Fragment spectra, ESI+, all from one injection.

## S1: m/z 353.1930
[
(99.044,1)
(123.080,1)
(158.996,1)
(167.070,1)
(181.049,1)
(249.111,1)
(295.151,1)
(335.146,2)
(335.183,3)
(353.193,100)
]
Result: C17H30NaO6+; most likely C17H30O6 as [M+Na]+. No structure assigned. (p = 0.70). tR 3.0 min.
Peak assignments: 99.044: C5H7O2+; 167.070: C9H11O3+; 181.049: C9H9O4+; 295.151: C14H24NaO5+ (C3H6O lost); 335.183: C17H28NaO5+ (H2O lost); 353.193: C17H30NaO6+ precursor

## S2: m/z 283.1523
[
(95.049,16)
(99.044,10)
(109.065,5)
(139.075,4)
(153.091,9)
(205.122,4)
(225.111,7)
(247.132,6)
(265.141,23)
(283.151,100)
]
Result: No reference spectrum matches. No confident formula. Mass differences fit H2O to 265.141, 2 H2O to 247.132. By mass alone: 153.091 C9H13O2+, 139.075 C8H11O2+, 109.065 C7H9O+, 99.044 C5H7O2+, 95.049 C6H7O+. tR 3.0 min.

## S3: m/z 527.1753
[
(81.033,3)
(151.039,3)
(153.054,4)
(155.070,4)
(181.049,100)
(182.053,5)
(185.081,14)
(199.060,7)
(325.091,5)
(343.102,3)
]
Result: [M+H]+ of C24H30O13; a weak lead is COc1cc(C(=O)OCC2OC(Oc3cc(OC)c(OC)c(OC)c3)C(O)C(O)C2O)cc(OC)c1O or something close to it. (p = 0.53). tR 3.1 min.
Peak assignments: 153.054: C8H9O3+; 181.049: C9H9O4+; 185.081: C9H13O4+; 199.060: C9H11O5+; 325.091: C15H17O8+
Structure candidates for C24H30O13 [M+H]+, most likely first: COc1cc(C(=O)OCC2OC(Oc3cc(OC)c(OC)c(OC)c3)C(O)C(O)C2O)cc(OC)c1O: 12%; COc1cc(OC)c(OC2OC(COC(=O)c3cc(OC)c(O)c(OC)c3)C(O)C(O)C2O)c(OC)c1 (in silico): 4%; none of these: 84%

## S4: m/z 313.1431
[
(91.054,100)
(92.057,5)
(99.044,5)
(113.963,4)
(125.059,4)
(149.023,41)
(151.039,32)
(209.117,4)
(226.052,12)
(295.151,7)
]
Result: [M+H]+ of C19H20O4; a weak lead is Benzyl butyl phthalate, CCCCOC(=O)c1ccccc1C(=O)OCc1ccccc1 or something close to it. (p = 0.63). tR 2.9 min.
Peak assignments: 91.054: C7H7+; 99.044: C5H7O2+; 149.023: C8H5O3+; 151.039: C8H7O3+; 209.117: C12H17O3+
Structure candidates for C19H20O4 [M+H]+, most likely first: Benzyl butyl phthalate, CCCCOC(=O)c1ccccc1C(=O)OCc1ccccc1: 63%; none of these: 37%

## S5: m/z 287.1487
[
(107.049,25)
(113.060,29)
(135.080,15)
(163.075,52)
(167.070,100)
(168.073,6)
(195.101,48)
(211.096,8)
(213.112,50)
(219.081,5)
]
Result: C14H23O6+; most likely C14H22O6 as [M+H]+. No structure assigned. (p = 0.85). tR 2.9 min.
Peak assignments: 107.049: C7H7O+; 113.060: C6H9O2+; 135.080: C9H11O+; 167.070: C9H11O3+; 195.101: C11H15O3+ (C3H8O3 lost); 211.096: C11H15O4+ (C3H8O2 lost); 213.112: C11H17O4+ (C3H6O2 lost)
Structure candidates for C14H22O6 [M+H]+, most likely first: COc1cc(CCCO)cc(OC)c1OC(CO)CO: 14%; none of these: 86%

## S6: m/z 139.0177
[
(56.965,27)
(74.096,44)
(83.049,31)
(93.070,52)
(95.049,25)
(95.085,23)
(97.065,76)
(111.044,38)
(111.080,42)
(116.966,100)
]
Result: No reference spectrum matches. No confident formula. tR 3.0 min.

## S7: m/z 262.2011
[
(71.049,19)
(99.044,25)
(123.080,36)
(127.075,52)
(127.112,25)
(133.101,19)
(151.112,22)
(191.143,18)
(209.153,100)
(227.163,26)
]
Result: C13H28NO4+; most likely C13H24O4 as [M+NH4]+. No structure assigned. (p = 0.88). tR 3.0 min.
Peak assignments: 71.049: C4H7O+; 99.044: C5H7O2+; 127.075: C7H11O2+; 127.112: C8H15O+; 133.101: C10H13+; 151.112: C10H15O+; 191.143: C13H19O+ (H9NO3 lost); 209.153: C13H21O2+ (2 H2O + NH3 lost); 227.163: C13H23O3+ (H2O + NH3 lost)

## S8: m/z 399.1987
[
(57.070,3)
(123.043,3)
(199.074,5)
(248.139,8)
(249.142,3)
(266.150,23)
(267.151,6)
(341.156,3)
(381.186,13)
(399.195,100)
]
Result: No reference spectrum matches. No confident formula. By mass alone: 57.070 C4H9+. tR 2.9 min.

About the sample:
Source given for the study: built environment
Mass spectrometer: Q Exactive
Sample: method: C18 positive ESI Q Exactive Plus; extract: 50% ethanol
Study: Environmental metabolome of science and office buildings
Tags: built environment
MassIVE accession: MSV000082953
